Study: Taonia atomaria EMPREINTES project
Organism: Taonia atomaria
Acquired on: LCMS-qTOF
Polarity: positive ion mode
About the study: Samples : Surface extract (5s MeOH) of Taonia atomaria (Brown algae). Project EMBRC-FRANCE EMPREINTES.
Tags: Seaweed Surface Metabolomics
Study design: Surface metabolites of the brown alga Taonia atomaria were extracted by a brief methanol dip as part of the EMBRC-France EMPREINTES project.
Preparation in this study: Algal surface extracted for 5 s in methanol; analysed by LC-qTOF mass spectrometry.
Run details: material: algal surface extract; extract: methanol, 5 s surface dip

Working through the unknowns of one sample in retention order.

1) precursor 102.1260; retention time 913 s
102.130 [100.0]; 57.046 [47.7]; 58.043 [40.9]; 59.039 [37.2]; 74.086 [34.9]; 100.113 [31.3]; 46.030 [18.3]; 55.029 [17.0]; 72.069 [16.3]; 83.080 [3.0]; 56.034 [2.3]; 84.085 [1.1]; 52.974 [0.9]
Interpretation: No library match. No formula scored well.

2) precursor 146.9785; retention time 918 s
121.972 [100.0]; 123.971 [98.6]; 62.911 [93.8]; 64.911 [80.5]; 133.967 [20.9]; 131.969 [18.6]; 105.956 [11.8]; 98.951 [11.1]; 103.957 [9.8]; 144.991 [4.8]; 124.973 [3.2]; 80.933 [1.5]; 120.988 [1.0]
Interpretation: Likely inorganic or metal-containing ion. Confidence 0.80.

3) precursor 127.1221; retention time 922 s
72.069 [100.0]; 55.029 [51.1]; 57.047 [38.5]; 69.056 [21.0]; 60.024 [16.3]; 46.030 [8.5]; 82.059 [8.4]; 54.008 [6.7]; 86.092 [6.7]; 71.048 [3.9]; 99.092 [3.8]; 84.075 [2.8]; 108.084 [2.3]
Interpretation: C7H15N2+; most likely C7H14N2 as [M+H]+. No structure assigned. Confidence 0.75.

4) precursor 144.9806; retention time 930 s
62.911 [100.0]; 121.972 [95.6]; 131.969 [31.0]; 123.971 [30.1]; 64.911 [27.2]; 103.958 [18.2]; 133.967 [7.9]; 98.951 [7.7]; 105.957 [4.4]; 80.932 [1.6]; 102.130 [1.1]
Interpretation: Likely inorganic or metal-containing ion. Confidence 0.80.

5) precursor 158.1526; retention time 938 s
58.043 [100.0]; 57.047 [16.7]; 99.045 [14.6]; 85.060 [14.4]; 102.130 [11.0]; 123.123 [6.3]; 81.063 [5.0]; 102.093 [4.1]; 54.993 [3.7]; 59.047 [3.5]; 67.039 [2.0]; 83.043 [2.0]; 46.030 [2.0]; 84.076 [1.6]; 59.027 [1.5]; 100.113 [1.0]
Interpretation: Ion formula C9H20NO+; adduct and structure open. This scan alone may not settle the call.

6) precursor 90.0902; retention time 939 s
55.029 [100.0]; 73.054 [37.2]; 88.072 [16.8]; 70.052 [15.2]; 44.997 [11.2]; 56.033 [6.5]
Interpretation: Best ion formula, uncertain: C4H12NO+. This scan alone may not settle the call. Much of the strong signal is not assigned to this ion.
